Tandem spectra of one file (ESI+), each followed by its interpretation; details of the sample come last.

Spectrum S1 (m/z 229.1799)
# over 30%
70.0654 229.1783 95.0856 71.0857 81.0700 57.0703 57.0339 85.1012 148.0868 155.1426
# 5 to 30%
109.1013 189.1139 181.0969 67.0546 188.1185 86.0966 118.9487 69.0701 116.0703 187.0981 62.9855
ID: Fragments with one fitting formula: 95.0856 C7H11+, 81.0700 C6H9+, 71.0857 C5H11+. Observed at 520 s.

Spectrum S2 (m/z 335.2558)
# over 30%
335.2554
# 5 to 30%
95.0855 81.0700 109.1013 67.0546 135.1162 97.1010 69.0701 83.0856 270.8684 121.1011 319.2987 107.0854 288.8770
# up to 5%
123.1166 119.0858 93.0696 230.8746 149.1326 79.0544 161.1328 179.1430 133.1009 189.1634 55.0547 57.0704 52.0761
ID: Tentative composition C19H36NaO3+. Observed at 521 s.

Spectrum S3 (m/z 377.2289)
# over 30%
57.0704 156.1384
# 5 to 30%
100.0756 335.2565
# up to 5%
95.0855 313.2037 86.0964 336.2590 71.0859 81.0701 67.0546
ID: Fragments with one fitting formula: 156.1384 C9H18NO+, 100.0756 C5H10NO+, 57.0704 C4H9+. Formula candidates: C17H33N2O7+ (score 0.11, explains 67%). Observed at 522 s.

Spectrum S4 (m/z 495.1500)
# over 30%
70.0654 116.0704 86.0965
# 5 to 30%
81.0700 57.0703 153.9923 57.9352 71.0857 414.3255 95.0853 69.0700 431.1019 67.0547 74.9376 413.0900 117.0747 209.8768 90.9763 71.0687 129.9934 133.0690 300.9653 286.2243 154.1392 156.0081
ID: Fragments with one fitting formula: 116.0704 C5H10NO2+, 86.0965 C5H12N+, 70.0654 C4H8N+. Commonly read as 86.0965 (leucine or isoleucine immonium), 70.0654 (proline immonium), though other structures fit. Formula candidates: C26H28N2O4PS+ (score 0.11, explains 68%). Observed at 521 s.

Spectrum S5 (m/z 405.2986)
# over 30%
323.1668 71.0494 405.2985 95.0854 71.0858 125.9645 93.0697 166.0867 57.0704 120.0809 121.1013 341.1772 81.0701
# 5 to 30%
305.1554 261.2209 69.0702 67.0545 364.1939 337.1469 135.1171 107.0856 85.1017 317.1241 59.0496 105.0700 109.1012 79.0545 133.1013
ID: Fragments with one fitting formula: 95.0854 C7H11+, 71.0858 C5H11+, 71.0494 C4H7O+. Observed at 522 s.

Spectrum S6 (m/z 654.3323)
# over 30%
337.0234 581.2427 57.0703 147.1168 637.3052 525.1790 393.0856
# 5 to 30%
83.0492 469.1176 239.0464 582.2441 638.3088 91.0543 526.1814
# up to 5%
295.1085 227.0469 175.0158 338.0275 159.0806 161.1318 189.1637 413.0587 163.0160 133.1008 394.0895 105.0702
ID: Neutral losses: NH3 to 637.3052. Tentatively CC(C)(C)c1ccc(OP2(=O)OCC3(CO2)COP(=O)(Oc2ccc(C(C)(C)C)cc2C(C)(C)C)OC3)c(C(C)(C)C)c1 (C33H50O8P2, [M+NH4]+). Observed at 521 s.
Candidates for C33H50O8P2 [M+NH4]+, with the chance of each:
- CC(C)(C)c1ccc(OP2(=O)OCC3(CO2)COP(=O)(Oc2ccc(C(C)(C)C)cc2C(C)(C)C)OC3)c(C(C)(C)C)c1 (50%)
- not listed (50%)

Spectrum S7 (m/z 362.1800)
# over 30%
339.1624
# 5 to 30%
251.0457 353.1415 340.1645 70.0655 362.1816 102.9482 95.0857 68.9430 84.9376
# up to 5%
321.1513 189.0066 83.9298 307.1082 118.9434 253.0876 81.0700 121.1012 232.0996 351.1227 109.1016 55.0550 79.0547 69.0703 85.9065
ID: Fragments with one fitting formula: 95.0857 C7H11+, 70.0655 C4H8N+. Observed at 522 s.

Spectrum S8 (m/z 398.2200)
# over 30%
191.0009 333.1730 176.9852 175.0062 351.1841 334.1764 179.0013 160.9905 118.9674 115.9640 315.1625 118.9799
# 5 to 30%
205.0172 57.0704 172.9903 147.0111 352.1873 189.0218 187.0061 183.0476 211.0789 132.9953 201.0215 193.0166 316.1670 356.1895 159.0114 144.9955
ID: Fragments with one fitting formula: 57.0704 C4H9+. Formula candidates: C17H36NO7S+ (score 0.09, explains 86%). Observed at 521 s.

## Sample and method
Source: Escherichia coli
MS platform: Q Exactive
Preparation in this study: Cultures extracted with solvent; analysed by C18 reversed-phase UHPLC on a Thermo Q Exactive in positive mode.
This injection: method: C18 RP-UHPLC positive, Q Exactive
Project: cheese cultures - Jan 2018
Repository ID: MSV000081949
